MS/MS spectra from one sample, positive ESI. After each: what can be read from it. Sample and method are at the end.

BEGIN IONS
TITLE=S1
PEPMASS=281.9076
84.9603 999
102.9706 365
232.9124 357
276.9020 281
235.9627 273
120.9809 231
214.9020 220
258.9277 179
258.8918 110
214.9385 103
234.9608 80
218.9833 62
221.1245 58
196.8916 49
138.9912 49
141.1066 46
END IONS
Likely inorganic or metal-containing ion. tR 1.6 min.

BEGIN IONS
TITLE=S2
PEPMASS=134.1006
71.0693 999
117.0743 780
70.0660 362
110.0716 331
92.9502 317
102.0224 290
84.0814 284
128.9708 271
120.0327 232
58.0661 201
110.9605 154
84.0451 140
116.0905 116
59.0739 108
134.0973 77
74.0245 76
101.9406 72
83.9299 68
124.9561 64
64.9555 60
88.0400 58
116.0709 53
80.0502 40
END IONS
Best ion formula, uncertain: C5H13N2O2+. What was isolated is the M+1 isotope of that ion. tR 1.6 min.

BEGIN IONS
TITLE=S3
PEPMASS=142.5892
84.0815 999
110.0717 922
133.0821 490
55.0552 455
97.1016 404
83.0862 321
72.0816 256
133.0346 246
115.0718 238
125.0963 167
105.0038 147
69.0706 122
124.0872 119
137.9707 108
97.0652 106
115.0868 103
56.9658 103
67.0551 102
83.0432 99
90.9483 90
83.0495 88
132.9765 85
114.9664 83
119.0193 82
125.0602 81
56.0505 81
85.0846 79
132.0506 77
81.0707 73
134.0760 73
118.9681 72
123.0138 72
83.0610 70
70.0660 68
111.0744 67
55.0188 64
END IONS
Unassigned. tR 1.6 min.

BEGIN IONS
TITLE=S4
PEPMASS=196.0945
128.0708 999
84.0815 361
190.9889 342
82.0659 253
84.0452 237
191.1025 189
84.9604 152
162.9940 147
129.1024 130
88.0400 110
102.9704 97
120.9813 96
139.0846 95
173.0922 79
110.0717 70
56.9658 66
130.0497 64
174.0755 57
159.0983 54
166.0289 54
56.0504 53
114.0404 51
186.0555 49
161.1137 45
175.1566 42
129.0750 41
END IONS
Small ions: 130.0497 C5H8NO3+, 129.1024 C6H13N2O+, 128.0708 C6H10NO2+, 88.0400 C3H6NO2+, 84.0815 C5H10N+, 84.0452 C4H6NO+. tR 1.6 min.

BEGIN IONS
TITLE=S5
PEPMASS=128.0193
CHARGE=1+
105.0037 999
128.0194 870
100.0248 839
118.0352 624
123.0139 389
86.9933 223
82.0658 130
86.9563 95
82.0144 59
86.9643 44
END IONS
Reads as magnesium adduct ion (MgC3H6NO3+). tR 1.7 min.

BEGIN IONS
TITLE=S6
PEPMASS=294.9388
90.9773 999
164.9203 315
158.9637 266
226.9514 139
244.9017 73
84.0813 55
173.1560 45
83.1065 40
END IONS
Likely inorganic or metal-containing ion. tR 1.7 min.

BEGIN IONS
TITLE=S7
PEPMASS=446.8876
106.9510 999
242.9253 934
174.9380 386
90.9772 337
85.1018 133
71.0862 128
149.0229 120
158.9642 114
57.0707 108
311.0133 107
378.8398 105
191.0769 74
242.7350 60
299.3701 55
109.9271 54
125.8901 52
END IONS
Likely inorganic or metal-containing ion. tR 1.7 min.

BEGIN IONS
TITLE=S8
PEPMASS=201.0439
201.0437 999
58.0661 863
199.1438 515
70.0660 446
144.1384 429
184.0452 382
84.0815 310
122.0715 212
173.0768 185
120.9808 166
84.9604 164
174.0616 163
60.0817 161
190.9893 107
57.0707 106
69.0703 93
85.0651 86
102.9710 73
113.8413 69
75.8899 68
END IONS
Small ions: 122.0715 C6H8N3+, 85.0651 C5H9O+, 84.0815 C5H10N+, 69.0703 C5H9+. tR 1.7 min.

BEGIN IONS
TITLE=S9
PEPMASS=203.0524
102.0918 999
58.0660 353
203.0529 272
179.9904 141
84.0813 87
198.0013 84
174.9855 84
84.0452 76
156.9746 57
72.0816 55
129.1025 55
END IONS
Best ion formula, uncertain: C6H12NaO6+. The call may need more than this one scan. Much of the strong signal is not assigned to this ion. tR 1.7 min.

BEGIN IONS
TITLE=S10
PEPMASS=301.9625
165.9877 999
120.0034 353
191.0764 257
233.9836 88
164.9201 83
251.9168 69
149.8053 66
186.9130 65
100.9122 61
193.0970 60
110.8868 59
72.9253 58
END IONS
Likely inorganic or metal-containing ion. tR 1.7 min.

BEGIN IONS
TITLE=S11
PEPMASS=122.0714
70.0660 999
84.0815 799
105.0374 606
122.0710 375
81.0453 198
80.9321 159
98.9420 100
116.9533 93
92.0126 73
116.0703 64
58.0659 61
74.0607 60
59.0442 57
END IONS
Small ions: 81.0453 C4H5N2+. tR 1.7 min.

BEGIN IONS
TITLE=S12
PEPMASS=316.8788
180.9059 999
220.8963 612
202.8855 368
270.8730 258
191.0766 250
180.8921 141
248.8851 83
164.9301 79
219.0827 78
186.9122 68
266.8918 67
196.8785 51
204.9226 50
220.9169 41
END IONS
Likely inorganic or metal-containing ion. tR 1.7 min.

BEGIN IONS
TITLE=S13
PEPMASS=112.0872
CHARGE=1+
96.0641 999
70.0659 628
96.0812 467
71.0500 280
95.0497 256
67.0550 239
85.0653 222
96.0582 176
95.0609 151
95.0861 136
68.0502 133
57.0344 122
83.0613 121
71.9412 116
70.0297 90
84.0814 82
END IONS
Composition C5H10N3+; not identified further. This scan alone may not settle the call. Much of the strong signal is not assigned to this ion. tR 1.7 min.

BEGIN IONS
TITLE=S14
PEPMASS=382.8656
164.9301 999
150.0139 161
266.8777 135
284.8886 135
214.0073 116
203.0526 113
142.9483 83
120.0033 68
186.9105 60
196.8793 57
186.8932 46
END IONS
Likely inorganic or metal-containing ion. tR 1.7 min.

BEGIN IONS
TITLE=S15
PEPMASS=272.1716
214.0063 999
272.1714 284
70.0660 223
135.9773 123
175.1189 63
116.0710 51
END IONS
Likely formula C11H21N5O3 ([M+H]+, ion C11H22N5O3+). Much of the strong signal is not assigned to this ion. tR 1.7 min.

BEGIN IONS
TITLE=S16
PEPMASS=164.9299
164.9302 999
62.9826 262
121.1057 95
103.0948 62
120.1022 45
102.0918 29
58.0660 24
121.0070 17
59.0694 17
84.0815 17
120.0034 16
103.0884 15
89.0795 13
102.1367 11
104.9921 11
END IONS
No confident match or formula. tR 1.8 min.

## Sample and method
Instrument: Q Exactive
Method: iterative inclusion list acquisition
Material: sewage sludge
Study: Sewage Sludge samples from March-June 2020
